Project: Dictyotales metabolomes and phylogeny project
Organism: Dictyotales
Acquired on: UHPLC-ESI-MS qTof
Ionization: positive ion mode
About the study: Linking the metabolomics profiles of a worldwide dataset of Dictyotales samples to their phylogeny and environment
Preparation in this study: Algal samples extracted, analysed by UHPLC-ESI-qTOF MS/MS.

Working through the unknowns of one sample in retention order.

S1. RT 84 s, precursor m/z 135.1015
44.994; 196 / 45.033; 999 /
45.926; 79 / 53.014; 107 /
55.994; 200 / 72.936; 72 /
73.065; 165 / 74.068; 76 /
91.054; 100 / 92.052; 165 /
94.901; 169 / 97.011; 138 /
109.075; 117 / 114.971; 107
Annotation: Likely formula C6H14O3 ([M+H]+, ion C6H15O3+).

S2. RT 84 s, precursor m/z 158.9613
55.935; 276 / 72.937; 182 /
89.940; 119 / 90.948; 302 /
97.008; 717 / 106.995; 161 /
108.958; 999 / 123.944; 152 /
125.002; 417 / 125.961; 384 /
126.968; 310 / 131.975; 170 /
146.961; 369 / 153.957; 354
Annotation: Reads as inorganic or metal-containing ion. (p = 0.80)

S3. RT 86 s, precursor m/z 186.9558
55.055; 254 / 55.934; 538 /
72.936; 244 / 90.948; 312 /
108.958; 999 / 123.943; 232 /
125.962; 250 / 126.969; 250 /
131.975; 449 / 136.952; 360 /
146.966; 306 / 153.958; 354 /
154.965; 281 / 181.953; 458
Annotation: Reads as inorganic or metal-containing ion. (p = 0.80)

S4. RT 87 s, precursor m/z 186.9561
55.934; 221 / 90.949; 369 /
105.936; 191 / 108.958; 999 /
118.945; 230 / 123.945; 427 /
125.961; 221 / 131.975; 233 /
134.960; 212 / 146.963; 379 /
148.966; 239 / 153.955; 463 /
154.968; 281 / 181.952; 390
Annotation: Reads as inorganic or metal-containing ion. (p = 0.65)

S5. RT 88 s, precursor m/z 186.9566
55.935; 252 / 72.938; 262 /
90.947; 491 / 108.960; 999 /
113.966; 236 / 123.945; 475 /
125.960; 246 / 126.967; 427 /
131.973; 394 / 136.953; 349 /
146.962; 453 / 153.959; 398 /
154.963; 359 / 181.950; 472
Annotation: Reads as inorganic or metal-containing ion. (p = 0.65)

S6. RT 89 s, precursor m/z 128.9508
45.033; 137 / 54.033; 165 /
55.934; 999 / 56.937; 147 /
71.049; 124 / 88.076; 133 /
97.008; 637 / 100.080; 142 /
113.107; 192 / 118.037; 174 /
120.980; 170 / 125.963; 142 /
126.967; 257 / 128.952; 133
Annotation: Tentative composition C2H3Cl2O2+. A better scan would help confirm this. Some main peaks are unassigned, so the spectrum may be mixed.

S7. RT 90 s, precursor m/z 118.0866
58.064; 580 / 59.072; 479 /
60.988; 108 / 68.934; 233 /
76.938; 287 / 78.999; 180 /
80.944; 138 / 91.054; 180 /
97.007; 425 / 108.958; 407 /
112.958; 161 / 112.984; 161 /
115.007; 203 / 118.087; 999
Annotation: Composition C5H12NO2+; not identified further. A better scan would help confirm this. Some main peaks are unassigned, so the spectrum may be mixed.

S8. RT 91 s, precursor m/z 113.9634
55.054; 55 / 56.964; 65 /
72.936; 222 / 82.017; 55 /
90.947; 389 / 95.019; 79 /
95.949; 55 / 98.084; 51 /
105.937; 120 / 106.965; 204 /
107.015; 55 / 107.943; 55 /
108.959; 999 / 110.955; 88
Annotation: Reads as inorganic or metal-containing ion. (p = 0.80)
